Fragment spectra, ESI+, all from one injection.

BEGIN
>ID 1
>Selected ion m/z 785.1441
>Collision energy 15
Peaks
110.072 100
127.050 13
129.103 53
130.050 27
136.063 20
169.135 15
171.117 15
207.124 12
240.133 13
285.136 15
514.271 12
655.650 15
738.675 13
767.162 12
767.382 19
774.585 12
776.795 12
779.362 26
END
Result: Low-mass fragments fit 169.135 C9H17N2O+, 130.050 C5H8NO3+, 129.103 C6H13N2O+, 127.050 C5H7N2O2+, 110.072 C5H8N3+. No confident formula. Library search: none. The spectrum may be mixed. Retention 828 s.

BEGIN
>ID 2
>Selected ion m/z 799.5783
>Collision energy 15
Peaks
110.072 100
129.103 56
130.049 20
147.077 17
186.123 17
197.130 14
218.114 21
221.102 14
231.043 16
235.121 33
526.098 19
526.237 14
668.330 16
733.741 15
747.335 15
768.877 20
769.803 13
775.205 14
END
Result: Low-mass fragments fit 147.077 C5H11N2O3+, 129.103 C6H13N2O+, 110.072 C5H8N3+. No confident formula. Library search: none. The spectrum may be mixed. Retention 844 s.

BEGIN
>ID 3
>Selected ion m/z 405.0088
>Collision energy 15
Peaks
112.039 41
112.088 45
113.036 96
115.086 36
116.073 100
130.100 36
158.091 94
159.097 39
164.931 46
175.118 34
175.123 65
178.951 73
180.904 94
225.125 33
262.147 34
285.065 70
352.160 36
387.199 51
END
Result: Ion formula C9H15N2O12P2+; adduct and structure open. This ion alone may not settle the call. Retention 684 s.

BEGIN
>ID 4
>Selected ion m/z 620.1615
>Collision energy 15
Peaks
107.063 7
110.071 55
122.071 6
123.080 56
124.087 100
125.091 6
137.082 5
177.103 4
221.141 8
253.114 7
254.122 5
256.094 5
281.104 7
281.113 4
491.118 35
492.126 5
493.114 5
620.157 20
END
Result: Low-mass fragments fit 124.087 C6H10N3+, 122.071 C6H8N3+, 110.071 C5H8N3+. No confident formula. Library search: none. Retention 619 s.

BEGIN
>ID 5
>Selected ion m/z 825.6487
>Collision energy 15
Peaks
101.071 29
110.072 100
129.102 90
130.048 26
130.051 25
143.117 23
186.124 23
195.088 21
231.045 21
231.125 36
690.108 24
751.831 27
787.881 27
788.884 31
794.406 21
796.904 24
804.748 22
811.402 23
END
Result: Low-mass fragments fit 130.051 C5H8NO3+, 110.072 C5H8N3+, 101.071 C4H9N2O+. No confident formula. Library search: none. The spectrum may be mixed. Retention 833 s.

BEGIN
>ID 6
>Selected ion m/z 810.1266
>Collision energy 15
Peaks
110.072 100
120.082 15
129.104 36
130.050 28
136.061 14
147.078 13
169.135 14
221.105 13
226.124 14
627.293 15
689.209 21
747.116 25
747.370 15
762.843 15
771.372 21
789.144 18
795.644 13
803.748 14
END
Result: Low-mass fragments fit 169.135 C9H17N2O+, 130.050 C5H8NO3+, 120.082 C8H10N+, 110.072 C5H8N3+. No confident formula. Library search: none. The spectrum may be mixed. Retention 821 s.

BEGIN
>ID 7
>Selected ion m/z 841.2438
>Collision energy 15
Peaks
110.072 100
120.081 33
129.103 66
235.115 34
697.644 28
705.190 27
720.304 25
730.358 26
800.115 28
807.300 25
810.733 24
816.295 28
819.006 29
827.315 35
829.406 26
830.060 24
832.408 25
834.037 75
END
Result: Low-mass fragments fit 129.103 C6H13N2O+, 120.081 C8H10N+. No confident formula. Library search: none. The spectrum may be mixed. Retention 848 s.

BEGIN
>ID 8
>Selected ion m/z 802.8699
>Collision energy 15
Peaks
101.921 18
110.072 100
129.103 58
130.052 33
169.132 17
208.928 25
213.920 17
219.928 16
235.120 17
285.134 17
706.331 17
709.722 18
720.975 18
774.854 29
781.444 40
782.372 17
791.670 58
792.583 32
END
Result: No confident formula. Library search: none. The spectrum may be mixed. Retention 826 s.

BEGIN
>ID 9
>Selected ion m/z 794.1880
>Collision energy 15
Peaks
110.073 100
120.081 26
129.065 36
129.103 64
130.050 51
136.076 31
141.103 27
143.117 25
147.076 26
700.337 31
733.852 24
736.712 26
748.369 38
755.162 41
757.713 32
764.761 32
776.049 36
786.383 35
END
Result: Low-mass fragments fit 136.076 C8H10NO+, 130.050 C5H8NO3+, 129.103 C6H13N2O+, 120.081 C8H10N+. No confident formula. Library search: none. The spectrum may be mixed. Retention 815 s.

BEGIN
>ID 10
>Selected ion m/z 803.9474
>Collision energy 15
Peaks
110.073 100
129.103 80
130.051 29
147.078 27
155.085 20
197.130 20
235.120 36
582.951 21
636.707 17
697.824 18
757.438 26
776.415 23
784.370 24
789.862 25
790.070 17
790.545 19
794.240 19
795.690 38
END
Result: Low-mass fragments fit 130.051 C5H8NO3+, 129.103 C6H13N2O+. No confident formula. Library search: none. The spectrum may be mixed. Retention 820 s.

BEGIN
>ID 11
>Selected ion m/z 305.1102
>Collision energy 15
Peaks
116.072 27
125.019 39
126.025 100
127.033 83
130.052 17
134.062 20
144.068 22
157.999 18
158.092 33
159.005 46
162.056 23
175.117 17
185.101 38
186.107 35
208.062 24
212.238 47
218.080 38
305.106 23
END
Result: Low-mass fragments fit 116.072 C5H10NO2+. No confident formula. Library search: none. Retention 678 s.

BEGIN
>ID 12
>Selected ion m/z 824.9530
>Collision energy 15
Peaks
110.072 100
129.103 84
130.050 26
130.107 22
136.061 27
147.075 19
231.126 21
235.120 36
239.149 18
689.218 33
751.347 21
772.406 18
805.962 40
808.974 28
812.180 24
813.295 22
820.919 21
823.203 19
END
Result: Low-mass fragments fit 130.050 C5H8NO3+. No confident formula. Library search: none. The spectrum may be mixed. Retention 824 s.

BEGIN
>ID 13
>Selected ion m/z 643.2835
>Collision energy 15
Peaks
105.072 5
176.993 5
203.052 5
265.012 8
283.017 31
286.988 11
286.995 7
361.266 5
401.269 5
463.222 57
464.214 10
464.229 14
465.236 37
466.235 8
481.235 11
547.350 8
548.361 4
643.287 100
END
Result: Ion formula C29H49NaO12P+; adduct and structure open. Retention 385 s.

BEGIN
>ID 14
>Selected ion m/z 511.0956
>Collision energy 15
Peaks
112.051 6 "C4H6N3O+"
119.035 5
134.033 19 "C4H5N3NaO+"
136.062 91
137.065 12
146.982 56 "C2H5NaO4P+"
166.064 5
206.056 17
226.082 9
226.948 100
268.012 9
286.022 8
322.969 10
328.032 12
452.022 13
511.096 9 "C14H26N4NaO11P2+ precursor"
END
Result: [M+Na]+ of C14H26N4O11P2; best candidate, uncertain: Citicoline, C[N+](C)(C)CCOP(=O)(O)OP(=O)([O-])OCC1OC(n2ccc(N)nc2=O)C(O)C1O. Class: Pyrimidine nucleotides. Retention 715 s.
Chance of each structure for C14H26N4O11P2 [M+Na]+: Citicoline, C[N+](C)(C)CCOP(=O)(O)OP(=O)([O-])OCC1OC(n2ccc(N)nc2=O)C(O)C1O, p=63%; not listed, p=37%

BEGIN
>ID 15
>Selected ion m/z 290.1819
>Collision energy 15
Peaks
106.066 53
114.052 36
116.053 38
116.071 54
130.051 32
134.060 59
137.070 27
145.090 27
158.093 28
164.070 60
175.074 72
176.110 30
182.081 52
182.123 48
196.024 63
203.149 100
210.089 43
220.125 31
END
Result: Low-mass fragments fit 158.093 C6H12N3O2+. No confident formula. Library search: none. Retention 666 s.

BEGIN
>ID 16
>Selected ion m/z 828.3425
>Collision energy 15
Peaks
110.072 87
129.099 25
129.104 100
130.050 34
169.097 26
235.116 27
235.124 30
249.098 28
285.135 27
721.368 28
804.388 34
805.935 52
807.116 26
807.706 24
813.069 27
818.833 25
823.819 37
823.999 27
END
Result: Low-mass fragments fit 130.050 C5H8NO3+, 129.104 C6H13N2O+, 110.072 C5H8N3+. No confident formula. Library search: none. The spectrum may be mixed. Retention 815 s.

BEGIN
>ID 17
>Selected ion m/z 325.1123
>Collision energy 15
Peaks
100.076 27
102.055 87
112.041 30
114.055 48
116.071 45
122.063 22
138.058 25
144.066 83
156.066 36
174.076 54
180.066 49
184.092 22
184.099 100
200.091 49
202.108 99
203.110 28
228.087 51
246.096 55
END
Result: Low-mass fragments fit 144.066 C6H10NO3+, 116.071 C5H10NO2+, 114.055 C5H8NO2+, 102.055 C4H8NO2+. No confident formula. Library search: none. Retention 769 s.

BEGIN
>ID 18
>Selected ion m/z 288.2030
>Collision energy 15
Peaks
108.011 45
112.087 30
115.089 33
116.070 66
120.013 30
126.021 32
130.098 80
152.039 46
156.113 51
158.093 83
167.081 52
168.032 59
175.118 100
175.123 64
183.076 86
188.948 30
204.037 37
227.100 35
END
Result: Low-mass fragments fit 158.093 C6H12N3O2+, 112.087 C5H10N3+. No confident formula. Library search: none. Retention 555 s.

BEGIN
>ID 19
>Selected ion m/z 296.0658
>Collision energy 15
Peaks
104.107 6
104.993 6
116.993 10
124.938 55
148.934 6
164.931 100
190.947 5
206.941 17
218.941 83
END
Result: Ion formula probably C8H20KNO6P+. This ion alone may not settle the call. Some main peaks are unassigned, so the spectrum may be mixed. Retention 692 s.

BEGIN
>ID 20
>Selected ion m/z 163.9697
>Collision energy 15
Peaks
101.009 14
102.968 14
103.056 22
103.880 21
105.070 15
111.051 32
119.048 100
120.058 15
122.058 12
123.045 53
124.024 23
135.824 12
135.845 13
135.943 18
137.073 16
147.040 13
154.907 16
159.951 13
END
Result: No confident formula. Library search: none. Retention 495 s.

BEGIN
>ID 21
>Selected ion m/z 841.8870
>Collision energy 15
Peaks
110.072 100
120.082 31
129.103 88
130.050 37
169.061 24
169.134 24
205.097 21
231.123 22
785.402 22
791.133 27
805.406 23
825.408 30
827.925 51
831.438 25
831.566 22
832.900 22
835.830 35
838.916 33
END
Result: Low-mass fragments fit 169.061 C7H9N2O3+, 129.103 C6H13N2O+, 120.082 C8H10N+, 110.072 C5H8N3+. No confident formula. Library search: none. The spectrum may be mixed. Retention 827 s.

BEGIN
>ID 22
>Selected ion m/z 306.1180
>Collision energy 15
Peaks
110.061 37 "C6H8NO+"
112.040 52 "C5H6NO2+"
122.061 35 "C7H8NO+"
124.939 37
126.056 58 "C6H8NO2+"
130.052 29
134.060 30 "C8H8NO+"
138.056 50 "C7H8NO2+"
140.072 32
142.948 76
150.058 27
156.064 31
174.077 34 "C7H12NO4+"
194.082 28 "C10H12NO3+"
196.961 47
240.088 100 "C11H14NO5+ (CH6O3 lost)"
252.084 30
288.107 61
END
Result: Ion formula probably C12H20NO8+. Retention 721 s.

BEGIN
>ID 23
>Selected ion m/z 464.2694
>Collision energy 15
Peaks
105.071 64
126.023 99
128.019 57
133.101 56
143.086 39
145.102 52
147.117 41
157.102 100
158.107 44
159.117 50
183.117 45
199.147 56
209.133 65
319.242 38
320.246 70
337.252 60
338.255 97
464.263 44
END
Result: Low-mass fragments fit 159.117 C12H15+, 157.102 C12H13+, 147.117 C11H15+, 145.102 C11H13+, 143.086 C11H11+, 105.071 C8H9+. No confident formula. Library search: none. Retention 318 s.

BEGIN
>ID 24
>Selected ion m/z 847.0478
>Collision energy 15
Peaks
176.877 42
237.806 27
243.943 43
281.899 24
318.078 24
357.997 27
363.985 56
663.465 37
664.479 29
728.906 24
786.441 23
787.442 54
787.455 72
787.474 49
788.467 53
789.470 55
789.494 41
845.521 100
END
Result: No confident formula. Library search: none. The spectrum may be mixed. Retention 573 s.

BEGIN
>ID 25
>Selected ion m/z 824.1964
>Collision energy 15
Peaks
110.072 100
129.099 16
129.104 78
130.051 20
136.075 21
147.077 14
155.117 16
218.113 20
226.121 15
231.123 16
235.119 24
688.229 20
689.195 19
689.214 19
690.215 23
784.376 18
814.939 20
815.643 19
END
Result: Low-mass fragments fit 147.077 C5H11N2O3+, 130.051 C5H8NO3+. No confident formula. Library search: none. The spectrum may be mixed. Retention 828 s.

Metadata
Instrument: Waters SYNAPT G2-S
